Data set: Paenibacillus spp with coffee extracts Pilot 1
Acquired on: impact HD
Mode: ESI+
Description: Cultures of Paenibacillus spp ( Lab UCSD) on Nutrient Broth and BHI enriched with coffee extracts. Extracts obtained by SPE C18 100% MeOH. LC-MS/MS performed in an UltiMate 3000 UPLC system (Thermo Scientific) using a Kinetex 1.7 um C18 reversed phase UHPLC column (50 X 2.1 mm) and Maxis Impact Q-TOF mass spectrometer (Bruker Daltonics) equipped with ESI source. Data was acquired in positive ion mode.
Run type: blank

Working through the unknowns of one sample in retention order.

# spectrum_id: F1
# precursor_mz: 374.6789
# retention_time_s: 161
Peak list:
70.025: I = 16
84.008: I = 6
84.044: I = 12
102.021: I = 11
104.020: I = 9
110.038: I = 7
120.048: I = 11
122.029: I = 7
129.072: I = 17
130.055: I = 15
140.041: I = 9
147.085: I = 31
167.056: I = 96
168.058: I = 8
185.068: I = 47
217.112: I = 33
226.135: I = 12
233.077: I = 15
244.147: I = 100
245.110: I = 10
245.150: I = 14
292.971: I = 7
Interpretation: By mass alone: 84.044 C4H6NO+, 84.008 C3H2NO2+. Formula: undetermined. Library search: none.

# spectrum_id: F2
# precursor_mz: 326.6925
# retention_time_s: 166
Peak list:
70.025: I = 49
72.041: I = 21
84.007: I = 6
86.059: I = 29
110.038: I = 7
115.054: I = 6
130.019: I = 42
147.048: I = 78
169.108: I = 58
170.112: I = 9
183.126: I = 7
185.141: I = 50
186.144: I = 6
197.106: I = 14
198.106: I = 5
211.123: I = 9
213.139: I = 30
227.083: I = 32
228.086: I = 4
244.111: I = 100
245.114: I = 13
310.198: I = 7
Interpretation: By mass alone: 115.054 C9H7+, 86.059 C4H8NO+, 84.007 C3H2NO2+. Formula: undetermined. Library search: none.

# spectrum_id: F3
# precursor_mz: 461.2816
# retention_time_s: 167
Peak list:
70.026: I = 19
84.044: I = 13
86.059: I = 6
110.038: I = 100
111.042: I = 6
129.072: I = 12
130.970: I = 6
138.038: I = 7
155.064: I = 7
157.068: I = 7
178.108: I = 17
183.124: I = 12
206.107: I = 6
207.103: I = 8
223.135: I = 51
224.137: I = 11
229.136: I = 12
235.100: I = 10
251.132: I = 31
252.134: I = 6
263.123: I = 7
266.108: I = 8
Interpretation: By mass alone: 86.059 C4H8NO+, 84.044 C4H6NO+. Formula: undetermined. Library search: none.

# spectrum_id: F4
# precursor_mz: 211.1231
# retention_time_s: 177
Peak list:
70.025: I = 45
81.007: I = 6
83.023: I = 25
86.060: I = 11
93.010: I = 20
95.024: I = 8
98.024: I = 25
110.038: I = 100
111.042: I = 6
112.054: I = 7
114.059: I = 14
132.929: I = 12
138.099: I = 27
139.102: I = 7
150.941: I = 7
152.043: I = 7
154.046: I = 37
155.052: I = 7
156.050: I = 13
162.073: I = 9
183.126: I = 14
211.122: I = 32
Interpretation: Formula: undetermined. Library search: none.

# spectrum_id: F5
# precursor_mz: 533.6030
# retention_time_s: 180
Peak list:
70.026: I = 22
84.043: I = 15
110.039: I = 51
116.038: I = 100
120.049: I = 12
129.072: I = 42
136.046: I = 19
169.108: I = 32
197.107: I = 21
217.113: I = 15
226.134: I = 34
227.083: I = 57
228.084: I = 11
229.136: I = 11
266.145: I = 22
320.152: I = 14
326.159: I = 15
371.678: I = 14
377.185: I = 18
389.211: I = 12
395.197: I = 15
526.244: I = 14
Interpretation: Formula: undetermined. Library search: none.

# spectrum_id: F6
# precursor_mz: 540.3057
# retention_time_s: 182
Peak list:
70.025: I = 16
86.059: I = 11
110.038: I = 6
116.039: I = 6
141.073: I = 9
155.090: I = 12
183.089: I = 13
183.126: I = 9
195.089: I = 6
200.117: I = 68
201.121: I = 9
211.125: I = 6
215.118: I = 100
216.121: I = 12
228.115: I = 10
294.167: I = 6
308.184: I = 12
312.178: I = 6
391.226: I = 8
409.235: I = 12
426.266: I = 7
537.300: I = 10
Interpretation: By mass alone: 86.059 C4H8NO+. Formula: undetermined. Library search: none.

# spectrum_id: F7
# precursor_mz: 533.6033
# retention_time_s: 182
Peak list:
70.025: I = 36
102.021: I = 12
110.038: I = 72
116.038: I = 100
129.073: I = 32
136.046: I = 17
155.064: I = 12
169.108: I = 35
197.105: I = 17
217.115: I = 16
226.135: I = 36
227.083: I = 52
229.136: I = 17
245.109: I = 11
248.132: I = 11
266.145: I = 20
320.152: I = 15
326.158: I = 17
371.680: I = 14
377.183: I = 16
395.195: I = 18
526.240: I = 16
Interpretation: Formula: undetermined. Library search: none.

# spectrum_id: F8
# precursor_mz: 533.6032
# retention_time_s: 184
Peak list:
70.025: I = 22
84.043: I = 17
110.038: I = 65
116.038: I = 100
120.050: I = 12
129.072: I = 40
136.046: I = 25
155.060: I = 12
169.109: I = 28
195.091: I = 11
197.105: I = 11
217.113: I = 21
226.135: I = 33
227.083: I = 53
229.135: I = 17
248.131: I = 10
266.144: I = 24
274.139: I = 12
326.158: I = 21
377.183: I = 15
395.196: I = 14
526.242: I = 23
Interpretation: Formula: undetermined. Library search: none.

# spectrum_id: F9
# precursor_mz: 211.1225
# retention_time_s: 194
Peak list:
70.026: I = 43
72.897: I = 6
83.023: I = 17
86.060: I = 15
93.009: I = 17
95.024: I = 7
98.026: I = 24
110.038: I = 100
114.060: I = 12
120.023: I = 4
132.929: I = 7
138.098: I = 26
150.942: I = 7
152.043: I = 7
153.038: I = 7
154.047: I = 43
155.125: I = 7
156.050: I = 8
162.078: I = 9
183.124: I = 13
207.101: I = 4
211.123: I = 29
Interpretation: Formula: undetermined. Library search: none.

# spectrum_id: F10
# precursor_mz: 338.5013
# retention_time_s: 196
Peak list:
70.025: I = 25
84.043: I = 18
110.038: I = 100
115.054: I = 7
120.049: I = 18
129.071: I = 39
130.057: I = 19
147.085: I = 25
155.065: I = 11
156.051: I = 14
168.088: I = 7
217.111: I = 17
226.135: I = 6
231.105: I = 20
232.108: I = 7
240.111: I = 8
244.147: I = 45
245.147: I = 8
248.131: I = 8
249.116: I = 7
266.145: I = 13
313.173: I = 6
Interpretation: By mass alone: 115.054 C9H7+. Formula: undetermined. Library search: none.

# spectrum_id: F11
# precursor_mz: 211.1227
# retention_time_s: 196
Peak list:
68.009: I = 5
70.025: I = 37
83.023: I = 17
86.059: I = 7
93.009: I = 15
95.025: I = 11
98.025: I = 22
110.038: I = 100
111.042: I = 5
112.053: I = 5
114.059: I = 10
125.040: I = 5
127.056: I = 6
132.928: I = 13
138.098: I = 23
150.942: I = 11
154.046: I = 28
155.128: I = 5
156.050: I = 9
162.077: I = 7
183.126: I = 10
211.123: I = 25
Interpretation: Formula: undetermined. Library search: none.

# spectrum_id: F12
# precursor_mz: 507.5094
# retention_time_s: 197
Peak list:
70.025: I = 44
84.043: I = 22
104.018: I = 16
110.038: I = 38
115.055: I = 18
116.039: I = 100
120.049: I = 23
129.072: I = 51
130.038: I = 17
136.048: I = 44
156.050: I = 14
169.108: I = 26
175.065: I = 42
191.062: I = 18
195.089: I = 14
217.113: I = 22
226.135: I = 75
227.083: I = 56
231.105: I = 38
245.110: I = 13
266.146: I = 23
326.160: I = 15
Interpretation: By mass alone: 169.108 C7H13N4O+, 115.055 C9H7+. Formula: undetermined. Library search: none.

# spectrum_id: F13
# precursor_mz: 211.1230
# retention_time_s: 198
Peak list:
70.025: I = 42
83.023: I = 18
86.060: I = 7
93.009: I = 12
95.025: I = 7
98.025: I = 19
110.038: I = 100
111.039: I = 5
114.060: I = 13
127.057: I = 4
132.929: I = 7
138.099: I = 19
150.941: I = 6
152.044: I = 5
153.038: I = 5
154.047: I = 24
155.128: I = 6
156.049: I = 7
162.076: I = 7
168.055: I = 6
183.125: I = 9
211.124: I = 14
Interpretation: Formula: undetermined. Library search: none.

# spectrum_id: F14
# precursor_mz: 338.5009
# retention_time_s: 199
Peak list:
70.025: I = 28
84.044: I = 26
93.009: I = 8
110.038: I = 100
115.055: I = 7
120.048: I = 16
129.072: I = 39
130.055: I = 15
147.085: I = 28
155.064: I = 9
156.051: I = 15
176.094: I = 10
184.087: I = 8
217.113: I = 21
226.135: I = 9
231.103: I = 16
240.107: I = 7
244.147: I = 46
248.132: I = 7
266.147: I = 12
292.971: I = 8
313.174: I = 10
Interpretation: By mass alone: 115.055 C9H7+, 84.044 C4H6NO+. Often a marker: 84.044 (glutamate or glutamine fragment); isomers are possible. Formula: undetermined. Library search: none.

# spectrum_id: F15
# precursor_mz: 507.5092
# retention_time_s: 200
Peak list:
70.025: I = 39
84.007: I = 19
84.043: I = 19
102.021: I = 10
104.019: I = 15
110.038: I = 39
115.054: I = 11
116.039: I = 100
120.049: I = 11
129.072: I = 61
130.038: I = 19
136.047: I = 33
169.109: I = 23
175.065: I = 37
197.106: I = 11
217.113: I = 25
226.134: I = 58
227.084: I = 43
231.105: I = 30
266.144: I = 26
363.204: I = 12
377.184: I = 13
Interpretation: By mass alone: 115.054 C9H7+, 84.007 C3H2NO2+. Formula: undetermined. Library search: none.

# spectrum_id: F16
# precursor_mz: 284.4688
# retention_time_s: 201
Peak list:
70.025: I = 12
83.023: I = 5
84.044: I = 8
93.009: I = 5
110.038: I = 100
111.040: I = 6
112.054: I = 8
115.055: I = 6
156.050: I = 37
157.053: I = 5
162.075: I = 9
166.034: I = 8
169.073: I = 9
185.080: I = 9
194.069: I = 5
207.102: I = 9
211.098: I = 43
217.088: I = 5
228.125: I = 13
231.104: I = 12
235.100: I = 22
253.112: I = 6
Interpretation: By mass alone: 84.044 C4H6NO+. Formula: undetermined. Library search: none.

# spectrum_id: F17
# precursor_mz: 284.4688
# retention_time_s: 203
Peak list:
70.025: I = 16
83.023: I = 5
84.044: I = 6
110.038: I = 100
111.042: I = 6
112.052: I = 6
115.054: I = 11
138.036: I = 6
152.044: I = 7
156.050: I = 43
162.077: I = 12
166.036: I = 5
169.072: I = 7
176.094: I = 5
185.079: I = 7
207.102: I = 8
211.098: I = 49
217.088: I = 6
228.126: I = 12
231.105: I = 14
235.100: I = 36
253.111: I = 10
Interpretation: By mass alone: 84.044 C4H6NO+, 83.023 C3H3N2O+. Formula: undetermined. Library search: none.

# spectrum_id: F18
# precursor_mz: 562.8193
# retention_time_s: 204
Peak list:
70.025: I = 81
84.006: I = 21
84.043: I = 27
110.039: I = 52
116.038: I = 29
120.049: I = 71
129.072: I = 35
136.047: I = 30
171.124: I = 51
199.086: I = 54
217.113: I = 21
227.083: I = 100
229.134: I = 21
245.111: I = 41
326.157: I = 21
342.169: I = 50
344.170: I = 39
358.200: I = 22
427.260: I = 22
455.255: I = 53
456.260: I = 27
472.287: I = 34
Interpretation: By mass alone: 171.124 C7H15N4O+. Formula: undetermined. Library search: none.

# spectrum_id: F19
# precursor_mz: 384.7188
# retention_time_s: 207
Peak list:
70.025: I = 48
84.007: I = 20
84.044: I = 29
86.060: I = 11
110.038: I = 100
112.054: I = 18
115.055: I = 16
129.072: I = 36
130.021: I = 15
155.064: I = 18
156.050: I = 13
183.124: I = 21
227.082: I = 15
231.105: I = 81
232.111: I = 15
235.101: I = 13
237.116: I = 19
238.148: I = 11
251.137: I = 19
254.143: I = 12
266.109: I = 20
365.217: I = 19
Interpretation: By mass alone: 86.060 C4H8NO+, 84.044 C4H6NO+, 84.007 C3H2NO2+. Often a marker: 84.044 (glutamate or glutamine fragment); isomers are possible. Formula: undetermined. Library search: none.

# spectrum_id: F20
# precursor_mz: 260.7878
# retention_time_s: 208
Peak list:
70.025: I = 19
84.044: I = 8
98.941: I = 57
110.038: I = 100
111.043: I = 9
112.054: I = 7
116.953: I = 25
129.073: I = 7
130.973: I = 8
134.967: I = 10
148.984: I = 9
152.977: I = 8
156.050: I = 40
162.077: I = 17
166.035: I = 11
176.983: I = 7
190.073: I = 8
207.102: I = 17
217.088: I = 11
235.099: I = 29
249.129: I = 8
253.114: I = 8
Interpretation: Formula: undetermined. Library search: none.

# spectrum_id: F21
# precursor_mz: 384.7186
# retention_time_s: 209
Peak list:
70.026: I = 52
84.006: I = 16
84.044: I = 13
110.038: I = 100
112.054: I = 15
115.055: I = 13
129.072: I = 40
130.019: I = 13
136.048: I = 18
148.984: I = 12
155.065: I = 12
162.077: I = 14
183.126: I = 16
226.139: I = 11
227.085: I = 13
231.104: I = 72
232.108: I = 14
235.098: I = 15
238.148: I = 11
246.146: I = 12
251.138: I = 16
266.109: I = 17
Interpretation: By mass alone: 115.055 C9H7+. Formula: undetermined. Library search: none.

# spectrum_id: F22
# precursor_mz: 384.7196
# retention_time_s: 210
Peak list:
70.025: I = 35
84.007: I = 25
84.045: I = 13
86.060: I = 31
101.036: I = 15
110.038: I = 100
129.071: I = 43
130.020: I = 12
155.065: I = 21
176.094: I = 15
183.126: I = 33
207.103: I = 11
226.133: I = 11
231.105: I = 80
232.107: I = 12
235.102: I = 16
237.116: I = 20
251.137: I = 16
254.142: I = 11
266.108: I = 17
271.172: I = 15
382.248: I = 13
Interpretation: By mass alone: 86.060 C4H8NO+, 84.045 C4H6NO+, 84.007 C3H2NO2+. Formula: undetermined. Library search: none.
